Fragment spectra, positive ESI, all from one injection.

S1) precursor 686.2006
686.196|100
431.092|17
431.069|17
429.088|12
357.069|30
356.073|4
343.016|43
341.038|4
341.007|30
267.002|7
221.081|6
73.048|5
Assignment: Tentative formulas, best first: C38H33NNaO10+ (94% of fragment height). RT 15.9 min.

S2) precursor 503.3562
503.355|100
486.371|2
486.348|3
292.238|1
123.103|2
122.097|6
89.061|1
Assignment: By mass alone: 122.097 C8H12N+, 89.061 C4H9O2+. RT 13.9 min.

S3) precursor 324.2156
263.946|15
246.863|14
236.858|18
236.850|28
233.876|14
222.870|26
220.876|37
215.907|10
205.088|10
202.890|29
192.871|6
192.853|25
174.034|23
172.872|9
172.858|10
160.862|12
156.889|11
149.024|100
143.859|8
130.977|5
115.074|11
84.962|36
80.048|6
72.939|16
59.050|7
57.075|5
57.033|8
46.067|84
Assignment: Tentative composition C18H30NO4+. A better scan would help confirm this. Much of the strong signal is not assigned to this ion. RT 14.4 min.

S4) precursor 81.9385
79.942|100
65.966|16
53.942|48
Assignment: Likely inorganic or metal-containing ion. Confidence 0.80. RT 14.3 min.

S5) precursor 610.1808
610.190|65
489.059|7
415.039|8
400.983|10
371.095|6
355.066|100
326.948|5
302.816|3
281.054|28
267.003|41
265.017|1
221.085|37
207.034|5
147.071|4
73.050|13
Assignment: Likely siloxane background ion. Confidence 0.95. RT 14.3 min.

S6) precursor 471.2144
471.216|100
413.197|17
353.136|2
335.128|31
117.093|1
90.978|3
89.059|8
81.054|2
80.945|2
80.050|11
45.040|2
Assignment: By mass alone: 89.059 C4H9O2+, 80.050 C5H6N+. RT 14.0 min.

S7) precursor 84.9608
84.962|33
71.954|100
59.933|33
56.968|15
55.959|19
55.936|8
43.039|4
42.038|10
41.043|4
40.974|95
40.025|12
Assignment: Likely inorganic or metal-containing ion. Confidence 0.80. RT 14.3 min.

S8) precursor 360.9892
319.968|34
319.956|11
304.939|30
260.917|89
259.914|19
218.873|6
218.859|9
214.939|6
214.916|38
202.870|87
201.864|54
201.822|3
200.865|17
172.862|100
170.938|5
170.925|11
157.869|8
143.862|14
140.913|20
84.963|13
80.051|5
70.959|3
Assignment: Likely inorganic or metal-containing ion. Confidence 0.80. RT 14.3 min.

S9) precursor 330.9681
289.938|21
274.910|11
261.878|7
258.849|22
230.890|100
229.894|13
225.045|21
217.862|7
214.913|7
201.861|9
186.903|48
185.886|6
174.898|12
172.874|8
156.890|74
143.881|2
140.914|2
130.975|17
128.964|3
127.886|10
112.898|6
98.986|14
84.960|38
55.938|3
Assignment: Likely inorganic or metal-containing ion. Confidence 0.80. RT 14.3 min.

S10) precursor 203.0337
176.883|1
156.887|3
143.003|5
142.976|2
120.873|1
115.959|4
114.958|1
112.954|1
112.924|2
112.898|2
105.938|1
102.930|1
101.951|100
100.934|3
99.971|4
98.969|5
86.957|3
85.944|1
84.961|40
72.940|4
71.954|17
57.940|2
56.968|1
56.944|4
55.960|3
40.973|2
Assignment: Likely inorganic or metal-containing ion. Confidence 0.80. RT 14.2 min.

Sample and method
Source given for the study: unidentified soil organisms
Mass spectrometer: TripleTOF 5600
Study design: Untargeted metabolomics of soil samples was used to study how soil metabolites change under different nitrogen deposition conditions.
Material: soil
Method: positive mode, TripleTOF 5600
Data set: Nitrogen deposition soil samples
Keywords: untargeted soil metabolomics
